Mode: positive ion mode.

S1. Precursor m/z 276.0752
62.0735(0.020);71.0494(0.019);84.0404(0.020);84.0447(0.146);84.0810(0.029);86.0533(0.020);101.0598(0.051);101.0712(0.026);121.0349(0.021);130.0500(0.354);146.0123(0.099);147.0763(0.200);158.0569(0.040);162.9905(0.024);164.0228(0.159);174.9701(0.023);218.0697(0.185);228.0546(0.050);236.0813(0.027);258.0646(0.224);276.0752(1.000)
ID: Losses from the precursor: H2O to 258.0646. Low-mass fragments fit 147.0763 C5H11N2O3+, 130.0500 C5H8NO3+, 101.0712 C4H9N2O+, 101.0598 C5H9O2+, 84.0810 C5H10N+, 84.0447 C4H6NO+, 71.0494 C4H7O+. Often a marker: 84.0447 (glutamate or glutamine fragment); isomers are possible. Retention 0.6 min.

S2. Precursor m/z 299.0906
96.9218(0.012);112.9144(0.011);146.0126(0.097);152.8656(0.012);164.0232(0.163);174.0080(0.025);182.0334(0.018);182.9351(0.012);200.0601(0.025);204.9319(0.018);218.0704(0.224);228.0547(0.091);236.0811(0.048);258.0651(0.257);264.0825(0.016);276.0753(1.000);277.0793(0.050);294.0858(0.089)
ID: Likely metal adduct ion. Retention 0.6 min.

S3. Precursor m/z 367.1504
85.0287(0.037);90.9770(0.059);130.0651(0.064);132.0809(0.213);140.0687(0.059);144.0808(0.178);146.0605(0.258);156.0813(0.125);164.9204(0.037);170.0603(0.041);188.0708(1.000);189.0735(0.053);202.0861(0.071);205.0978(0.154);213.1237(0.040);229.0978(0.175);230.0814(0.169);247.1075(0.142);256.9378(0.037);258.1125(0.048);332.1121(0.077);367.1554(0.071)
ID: [M+H]+ of C17H22N2O7; a weak lead is 1-beta-D-Glucopyranosyl-L-tryptophan, NC(Cc1cn(C2OC(CO)C(O)C(O)C2O)c2ccccc12)C(=O)O or something close to it. Retention 0.6 min.
Chance of each structure for C17H22N2O7 [M+H]+: Tryptophan 2-C-mannoside, NC(Cc1c(C2OC(CO)C(O)C(O)C2O)[nH]c2ccccc12)C(=O)O 11% | 1-beta-D-Glucopyranosyl-L-tryptophan, NC(Cc1cn(C2OC(CO)C(O)C(O)C2O)c2ccccc12)C(=O)O 6% | none of these 83%
Annotated peaks: 130.0651: C9H8N+ | 132.0809: C9H10N+ | 144.0808: C10H10N+ | 146.0605: C9H8NO+ | 156.0813: C11H10N+ | 170.0603: C11H8NO+ | 188.0708: C11H10NO2+ | 202.0861: C12H12NO2+ | 205.0978: C11H13N2O2+ | 213.1237: C10H17N2O3+ | 229.0978: C13H13N2O2+ | 230.0814: C13H12NO3+ | 247.1075: C13H15N2O3+ | 258.1125: C15H16NO3+ | 332.1121: C17H18NO6+ (H2O + NH3 lost)
